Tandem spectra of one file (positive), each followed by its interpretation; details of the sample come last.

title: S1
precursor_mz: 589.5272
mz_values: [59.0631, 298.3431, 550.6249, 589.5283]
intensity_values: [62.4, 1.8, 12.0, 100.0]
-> The ion is C37H69N2O3+. This ion alone may not settle the call. It comes off at 8.3 min.

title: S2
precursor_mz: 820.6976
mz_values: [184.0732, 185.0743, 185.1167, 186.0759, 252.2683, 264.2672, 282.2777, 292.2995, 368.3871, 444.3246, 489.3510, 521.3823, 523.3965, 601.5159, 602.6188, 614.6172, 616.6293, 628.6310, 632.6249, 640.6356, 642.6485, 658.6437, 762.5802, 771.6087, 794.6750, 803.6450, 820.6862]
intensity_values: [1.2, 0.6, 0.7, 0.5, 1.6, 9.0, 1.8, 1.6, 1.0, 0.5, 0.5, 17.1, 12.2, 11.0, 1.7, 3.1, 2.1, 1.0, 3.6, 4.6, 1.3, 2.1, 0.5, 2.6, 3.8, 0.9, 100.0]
ann: [null, null, null, null, "C17H34N+", "C18H34N+", "C18H36NO+", "C20H38N+", "C24H50NO+", null, null, "C31H53O6+", "C31H55O6+", "C39H69O4+", null, null, null, null, null, null, null, "C48H82+•", null, null, null, null, null]
-> A weak lead: HexCer 44:2;O2, C50H95NO8, [M+H-H2O]+. This ion alone may not settle the call. It comes off at 8.4 min.

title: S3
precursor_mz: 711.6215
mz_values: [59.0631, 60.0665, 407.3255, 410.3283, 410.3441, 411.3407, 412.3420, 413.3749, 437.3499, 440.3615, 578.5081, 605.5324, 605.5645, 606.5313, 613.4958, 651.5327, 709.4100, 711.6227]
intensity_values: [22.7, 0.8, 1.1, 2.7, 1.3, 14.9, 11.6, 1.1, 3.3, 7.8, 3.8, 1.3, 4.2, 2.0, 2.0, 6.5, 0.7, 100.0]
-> The ion is C42H83N2O6+. This ion alone may not settle the call. It comes off at 9.1 min.

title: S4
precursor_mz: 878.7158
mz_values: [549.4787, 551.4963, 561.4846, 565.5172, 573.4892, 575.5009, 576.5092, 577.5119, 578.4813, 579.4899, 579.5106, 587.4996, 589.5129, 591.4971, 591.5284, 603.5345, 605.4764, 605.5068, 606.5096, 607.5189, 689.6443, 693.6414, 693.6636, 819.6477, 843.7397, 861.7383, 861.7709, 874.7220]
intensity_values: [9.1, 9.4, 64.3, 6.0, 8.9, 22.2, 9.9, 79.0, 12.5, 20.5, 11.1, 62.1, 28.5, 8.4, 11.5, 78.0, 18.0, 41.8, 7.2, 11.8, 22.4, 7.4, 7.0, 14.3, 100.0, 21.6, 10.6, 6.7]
ann: [null, null, "C36H65O4+", "C36H69O4+", "C37H65O4+", "C37H67O4+", null, null, "C35H64NO5+", "C35H65NO5+•", "C40H67O2+", "C38H67O4+", null, "C37H67O5+", null, "C39H71O4+", "C37H65O6+", null, null, "C37H69NO5+•", "C45H85O4+ (loss of C11H11NO2)", "C44H85O5+ (loss of C12H11NO)", null, "C53H87O6+ (loss of C3H9N)", null, null, null, null]
-> Tentative composition C56H96NO6+. It comes off at 9.4 min.

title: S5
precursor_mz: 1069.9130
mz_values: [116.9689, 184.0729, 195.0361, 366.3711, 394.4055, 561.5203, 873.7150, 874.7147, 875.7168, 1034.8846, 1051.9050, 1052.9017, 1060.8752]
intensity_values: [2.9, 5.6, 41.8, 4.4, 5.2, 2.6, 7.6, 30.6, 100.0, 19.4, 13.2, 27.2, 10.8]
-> Losses from the precursor: H2O to 1051.9050, H2O + NH3 to 1034.8846. No confident formula. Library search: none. It comes off at 9.7 min.

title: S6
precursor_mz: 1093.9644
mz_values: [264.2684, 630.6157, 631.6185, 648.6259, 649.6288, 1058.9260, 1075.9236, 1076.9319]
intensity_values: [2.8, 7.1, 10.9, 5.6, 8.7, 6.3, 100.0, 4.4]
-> Tentative composition C66H129N2O9+. This ion alone may not settle the call. Some main peaks are unassigned, so the spectrum may be mixed. It comes off at 10.1 min.

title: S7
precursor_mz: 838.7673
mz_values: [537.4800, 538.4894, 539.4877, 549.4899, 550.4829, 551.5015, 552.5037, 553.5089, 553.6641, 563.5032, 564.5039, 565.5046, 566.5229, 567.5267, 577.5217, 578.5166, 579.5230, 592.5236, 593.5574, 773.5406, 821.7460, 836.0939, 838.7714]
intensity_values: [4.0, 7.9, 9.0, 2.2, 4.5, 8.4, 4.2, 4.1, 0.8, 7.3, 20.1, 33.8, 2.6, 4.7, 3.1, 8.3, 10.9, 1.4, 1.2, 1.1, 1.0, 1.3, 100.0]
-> Tentative composition C52H102NO6+. What was isolated is the M+2 isotope of that ion. It comes off at 10.6 min.

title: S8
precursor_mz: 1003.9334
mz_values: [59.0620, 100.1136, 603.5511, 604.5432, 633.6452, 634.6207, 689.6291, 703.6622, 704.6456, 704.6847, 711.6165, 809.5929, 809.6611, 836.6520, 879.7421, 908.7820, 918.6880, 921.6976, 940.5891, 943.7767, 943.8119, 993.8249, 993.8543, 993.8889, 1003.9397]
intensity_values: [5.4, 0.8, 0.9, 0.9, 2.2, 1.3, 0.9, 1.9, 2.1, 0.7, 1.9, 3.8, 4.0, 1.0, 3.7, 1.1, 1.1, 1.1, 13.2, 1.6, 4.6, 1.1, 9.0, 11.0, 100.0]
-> Tentative composition C63H123N2O6+. This ion alone may not settle the call. It comes off at 11.6 min.

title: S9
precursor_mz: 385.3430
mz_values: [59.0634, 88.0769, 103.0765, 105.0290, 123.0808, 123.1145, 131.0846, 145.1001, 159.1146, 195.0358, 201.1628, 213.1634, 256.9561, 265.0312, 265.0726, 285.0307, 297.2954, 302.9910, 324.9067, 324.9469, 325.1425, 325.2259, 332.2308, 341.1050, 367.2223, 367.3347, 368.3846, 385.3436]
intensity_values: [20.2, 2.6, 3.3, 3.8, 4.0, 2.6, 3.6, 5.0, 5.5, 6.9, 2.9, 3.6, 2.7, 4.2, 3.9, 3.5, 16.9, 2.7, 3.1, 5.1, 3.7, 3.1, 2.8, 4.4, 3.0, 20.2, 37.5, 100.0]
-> Losses from the precursor: H2O to 367.3347. Fragments with one fitting formula: 103.0765 C5H11O2+. No confident formula. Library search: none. It comes off at 11.9 min.

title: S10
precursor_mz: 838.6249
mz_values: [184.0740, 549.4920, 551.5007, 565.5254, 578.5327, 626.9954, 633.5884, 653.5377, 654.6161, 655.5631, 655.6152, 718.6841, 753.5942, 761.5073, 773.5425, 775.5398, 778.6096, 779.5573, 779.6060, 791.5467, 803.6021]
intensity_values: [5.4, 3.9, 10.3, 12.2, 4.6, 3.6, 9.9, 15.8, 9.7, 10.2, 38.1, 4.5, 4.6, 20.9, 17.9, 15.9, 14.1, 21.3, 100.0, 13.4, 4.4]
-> Losses from the precursor: C3H9N to 779.5573, C2H4O2 to 778.6096. No confident formula. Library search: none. It comes off at 12.1 min.

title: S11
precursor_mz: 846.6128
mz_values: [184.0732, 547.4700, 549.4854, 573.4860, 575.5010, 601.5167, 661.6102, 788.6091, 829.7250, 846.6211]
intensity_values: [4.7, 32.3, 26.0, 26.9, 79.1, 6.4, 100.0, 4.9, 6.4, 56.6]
ann: ["C5H15NO4P+", "C35H63O4+", "C35H65O4+", "C37H65O4+", "C37H67O4+", "C39H69O4+", "C43H81O4+ (loss of C3H8NO6P)", null, null, "precursor"]
-> Tentative composition C46H89NO10P+. Class: Glycerophospholipids. This scan alone may not settle the call. It comes off at 13.1 min.

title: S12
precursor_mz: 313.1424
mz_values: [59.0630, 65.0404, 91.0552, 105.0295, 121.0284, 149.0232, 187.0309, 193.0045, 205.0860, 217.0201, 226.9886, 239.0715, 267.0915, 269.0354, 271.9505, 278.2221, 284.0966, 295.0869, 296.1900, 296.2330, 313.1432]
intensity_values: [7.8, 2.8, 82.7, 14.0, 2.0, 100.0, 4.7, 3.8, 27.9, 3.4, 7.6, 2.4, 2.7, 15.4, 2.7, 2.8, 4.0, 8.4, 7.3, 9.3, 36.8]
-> Candidate ion formulas, none certain: C19H21O4+ (score 0.77, explains 43%). Top candidate: [M+H]+ of C19H20O4. If C19H21O4+: fragments: 205.0860 C12H13O3+, 149.0232 C8H5O3+, 91.0552 C7H7+. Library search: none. It comes off at 15.6 min.

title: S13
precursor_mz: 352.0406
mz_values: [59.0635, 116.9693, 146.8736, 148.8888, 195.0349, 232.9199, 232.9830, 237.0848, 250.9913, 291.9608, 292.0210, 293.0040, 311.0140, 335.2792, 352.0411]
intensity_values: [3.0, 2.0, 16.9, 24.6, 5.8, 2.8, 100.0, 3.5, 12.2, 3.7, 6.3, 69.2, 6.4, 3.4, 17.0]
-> Candidate ion formulas, none certain: C14H14N3O4S2+ (score 0.44, explains 66%). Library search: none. It comes off at 15.7 min.

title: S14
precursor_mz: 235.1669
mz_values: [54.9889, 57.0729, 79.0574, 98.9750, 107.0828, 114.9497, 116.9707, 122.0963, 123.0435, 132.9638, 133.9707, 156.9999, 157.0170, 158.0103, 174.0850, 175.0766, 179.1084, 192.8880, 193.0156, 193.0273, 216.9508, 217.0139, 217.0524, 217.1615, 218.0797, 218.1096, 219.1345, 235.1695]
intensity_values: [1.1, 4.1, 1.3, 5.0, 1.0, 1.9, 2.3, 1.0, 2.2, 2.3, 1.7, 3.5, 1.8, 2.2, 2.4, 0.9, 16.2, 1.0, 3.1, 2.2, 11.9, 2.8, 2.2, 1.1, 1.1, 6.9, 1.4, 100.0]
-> C15H23O2+; most likely C15H22O2 as [M+H]+. No structure assigned. It comes off at 18.5 min.

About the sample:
Organism or sample type: Mus musculus
Sample: treatment: control diet; material: sciatic nerve; time: 36 weeks of age; strain: BTBR; method: QTOF positive mode; genotype: ob/+ heterozygote
Study: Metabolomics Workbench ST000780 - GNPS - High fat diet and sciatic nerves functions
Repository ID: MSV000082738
